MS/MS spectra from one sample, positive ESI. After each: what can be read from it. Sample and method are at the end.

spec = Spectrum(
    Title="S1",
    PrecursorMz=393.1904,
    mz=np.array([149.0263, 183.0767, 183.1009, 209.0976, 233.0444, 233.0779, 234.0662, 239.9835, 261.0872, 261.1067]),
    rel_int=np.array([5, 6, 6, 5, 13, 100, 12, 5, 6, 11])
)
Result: Ranked ion formulas (unconfirmed): C22H25N4O3+ (71% of fragment height). Retention 1.3 min.

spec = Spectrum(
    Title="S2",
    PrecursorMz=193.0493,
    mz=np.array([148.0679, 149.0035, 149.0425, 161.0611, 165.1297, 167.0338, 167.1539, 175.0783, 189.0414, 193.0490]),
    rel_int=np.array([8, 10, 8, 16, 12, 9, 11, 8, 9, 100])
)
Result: Best ion formula, uncertain: C10H9O4+. Retention 2.8 min.

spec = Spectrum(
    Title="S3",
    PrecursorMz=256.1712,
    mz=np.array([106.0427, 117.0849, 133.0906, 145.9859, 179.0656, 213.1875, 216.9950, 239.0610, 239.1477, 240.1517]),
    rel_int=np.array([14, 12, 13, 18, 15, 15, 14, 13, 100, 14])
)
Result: Ranked ion formulas (unconfirmed): C14H26NOS+ (27% of fragment height). Retention 1.7 min.

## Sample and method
Organism or sample type: Homo sapiens
Instrument: maXis
Sample: extract: 80% methanol; method: reverse phase C18, positive ESI, maXis II; clinical group: deceased; material: skin swab; treatment: decomposition of donor body outdoors
Study: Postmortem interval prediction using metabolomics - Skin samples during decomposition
